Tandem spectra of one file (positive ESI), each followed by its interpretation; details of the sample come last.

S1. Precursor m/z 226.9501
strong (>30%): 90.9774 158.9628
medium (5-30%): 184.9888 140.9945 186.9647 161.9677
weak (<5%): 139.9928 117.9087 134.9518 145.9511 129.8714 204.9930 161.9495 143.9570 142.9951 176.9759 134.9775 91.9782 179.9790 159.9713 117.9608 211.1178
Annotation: Reads as salt cluster ion (C3HO4F3Na3+). This scan alone may not settle the call. Confidence 0.89. tR 862 s.

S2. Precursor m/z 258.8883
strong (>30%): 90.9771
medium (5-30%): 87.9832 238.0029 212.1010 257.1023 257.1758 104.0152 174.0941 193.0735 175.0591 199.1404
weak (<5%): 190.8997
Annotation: Reads as salt cluster ion (CH5O4Cl2Na3K+). This scan alone may not settle the call. Confidence 0.93. tR 862 s.

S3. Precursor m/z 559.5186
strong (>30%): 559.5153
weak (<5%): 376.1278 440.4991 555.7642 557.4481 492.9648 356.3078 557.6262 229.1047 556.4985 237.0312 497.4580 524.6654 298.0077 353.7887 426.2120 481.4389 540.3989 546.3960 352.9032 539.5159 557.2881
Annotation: Tentative composition C34H68N2NaO2+. Another ion of the same compound would help confirm this. tR 863 s.

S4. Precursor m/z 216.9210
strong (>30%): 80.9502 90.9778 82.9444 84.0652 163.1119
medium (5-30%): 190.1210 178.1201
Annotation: Reads as salt cluster ion (C2O2ClF3Na3+). This scan alone may not settle the call. Confidence 0.89. tR 867 s.

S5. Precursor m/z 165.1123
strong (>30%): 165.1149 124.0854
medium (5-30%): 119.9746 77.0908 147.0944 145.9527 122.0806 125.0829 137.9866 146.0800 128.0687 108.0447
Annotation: No confident formula. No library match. tR 870 s.

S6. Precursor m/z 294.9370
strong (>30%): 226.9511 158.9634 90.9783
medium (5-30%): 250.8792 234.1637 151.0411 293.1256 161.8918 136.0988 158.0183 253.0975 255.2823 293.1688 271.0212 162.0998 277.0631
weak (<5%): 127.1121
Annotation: Reads as salt cluster ion (C4O4F6Na3+). Confidence 0.97. tR 872 s.

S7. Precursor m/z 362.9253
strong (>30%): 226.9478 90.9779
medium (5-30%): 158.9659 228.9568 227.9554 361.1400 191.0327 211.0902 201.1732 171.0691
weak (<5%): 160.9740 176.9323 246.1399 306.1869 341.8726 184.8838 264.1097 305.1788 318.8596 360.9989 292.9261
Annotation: Reads as inorganic or metal-containing ion. Confidence 0.80. tR 873 s.

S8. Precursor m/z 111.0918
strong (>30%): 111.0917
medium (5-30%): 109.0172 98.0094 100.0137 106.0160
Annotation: Tentative composition C6H11N2+. This scan alone may not settle the call. tR 873 s.

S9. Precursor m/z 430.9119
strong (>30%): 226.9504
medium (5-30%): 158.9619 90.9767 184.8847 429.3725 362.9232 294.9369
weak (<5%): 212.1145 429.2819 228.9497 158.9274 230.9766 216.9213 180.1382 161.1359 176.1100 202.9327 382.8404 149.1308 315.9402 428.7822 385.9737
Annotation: Reads as inorganic or metal-containing ion. Confidence 0.80. tR 873 s.

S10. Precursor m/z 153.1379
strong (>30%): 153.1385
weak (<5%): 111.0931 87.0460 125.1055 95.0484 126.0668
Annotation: Tentative composition C9H17N2+. tR 877 s.

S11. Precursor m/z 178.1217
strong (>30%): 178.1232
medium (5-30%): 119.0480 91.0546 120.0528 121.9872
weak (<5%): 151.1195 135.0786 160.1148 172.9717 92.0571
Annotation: Tentative composition C11H16NO+. tR 877 s.

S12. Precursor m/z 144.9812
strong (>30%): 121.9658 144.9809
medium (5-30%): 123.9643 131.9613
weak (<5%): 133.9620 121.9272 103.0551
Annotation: Reads as inorganic or metal-containing ion. Confidence 0.80. tR 878 s.

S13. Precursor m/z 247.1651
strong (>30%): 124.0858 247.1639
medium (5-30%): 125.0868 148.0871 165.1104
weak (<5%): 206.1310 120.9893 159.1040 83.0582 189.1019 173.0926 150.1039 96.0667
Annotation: Tentative composition C12H19N6+. This scan alone may not settle the call. Confidence 0.80. tR 878 s.
Peaks: 124.0858: C6H10N3+; 148.0871: C8H10N3+ (loss of C4H9N3); 247.1639: C12H19N6+ (precursor)

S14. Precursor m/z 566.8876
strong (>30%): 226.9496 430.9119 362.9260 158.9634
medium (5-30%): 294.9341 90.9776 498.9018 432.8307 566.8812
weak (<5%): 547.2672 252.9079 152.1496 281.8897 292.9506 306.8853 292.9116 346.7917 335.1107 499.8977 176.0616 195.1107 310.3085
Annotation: Reads as inorganic or metal-containing ion. Confidence 0.80. tR 880 s.

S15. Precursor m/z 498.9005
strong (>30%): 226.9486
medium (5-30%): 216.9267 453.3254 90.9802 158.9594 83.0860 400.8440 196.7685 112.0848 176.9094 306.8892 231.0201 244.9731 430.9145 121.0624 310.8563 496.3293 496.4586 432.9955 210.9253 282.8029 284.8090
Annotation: Reads as inorganic or metal-containing ion. This scan alone may not settle the call. Confidence 0.66. tR 880 s.

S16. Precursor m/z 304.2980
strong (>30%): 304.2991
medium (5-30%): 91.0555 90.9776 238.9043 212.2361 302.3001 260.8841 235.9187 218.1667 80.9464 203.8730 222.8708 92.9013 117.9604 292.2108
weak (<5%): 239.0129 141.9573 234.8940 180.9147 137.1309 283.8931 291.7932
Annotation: Tentative composition C21H38N+. tR 881 s.

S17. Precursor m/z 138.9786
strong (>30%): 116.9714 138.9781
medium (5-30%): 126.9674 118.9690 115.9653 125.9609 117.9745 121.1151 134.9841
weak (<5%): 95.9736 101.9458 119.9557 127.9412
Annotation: Reads as inorganic or metal-containing ion. Confidence 0.80. tR 882 s.

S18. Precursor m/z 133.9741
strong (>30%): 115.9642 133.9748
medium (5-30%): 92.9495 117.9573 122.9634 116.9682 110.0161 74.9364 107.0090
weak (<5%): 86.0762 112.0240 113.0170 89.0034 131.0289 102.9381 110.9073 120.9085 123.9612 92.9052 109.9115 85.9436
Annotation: Reads as inorganic or metal-containing ion. Confidence 0.80. tR 883 s.

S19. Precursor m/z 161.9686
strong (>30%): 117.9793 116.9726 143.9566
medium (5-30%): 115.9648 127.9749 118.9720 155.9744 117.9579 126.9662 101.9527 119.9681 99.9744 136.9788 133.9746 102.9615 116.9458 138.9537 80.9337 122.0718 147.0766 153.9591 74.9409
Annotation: Reads as inorganic or metal-containing ion. Confidence 0.80. tR 883 s.

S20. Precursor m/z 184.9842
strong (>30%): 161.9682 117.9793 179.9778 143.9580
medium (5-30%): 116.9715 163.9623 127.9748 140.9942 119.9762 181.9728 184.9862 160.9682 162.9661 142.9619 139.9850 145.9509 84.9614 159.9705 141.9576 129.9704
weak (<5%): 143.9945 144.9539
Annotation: Reads as inorganic or metal-containing ion. Confidence 0.80. tR 885 s.

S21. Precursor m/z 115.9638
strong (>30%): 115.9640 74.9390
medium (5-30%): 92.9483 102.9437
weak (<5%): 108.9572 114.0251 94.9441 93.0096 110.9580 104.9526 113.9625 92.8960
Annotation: Reads as inorganic or metal-containing ion. Confidence 0.80. tR 885 s.

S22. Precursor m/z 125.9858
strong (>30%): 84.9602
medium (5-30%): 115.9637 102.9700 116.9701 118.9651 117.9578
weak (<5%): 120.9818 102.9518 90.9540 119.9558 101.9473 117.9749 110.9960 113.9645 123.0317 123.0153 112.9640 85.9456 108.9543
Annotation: Reads as inorganic or metal-containing ion. Confidence 0.80. tR 885 s.

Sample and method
Organism or sample type: Mus musculus
Instrument: maXis
Study design: Fecal metabolomics of mice on high-fat or normal chow diet across NAFLD, NASH and HCC models, including knockouts of immune genes (Iga, Cd8a, Rag1) and antibiotic treatment. The design compares immune-deficient mice with wild-type controls and diets.
Antibiotics: none
Extract: ethanol-water (9:1)
Treatment: normal chow diet
Method: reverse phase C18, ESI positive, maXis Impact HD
Strain: C57Bl/6
Time: 2 months
Material: feces
Project: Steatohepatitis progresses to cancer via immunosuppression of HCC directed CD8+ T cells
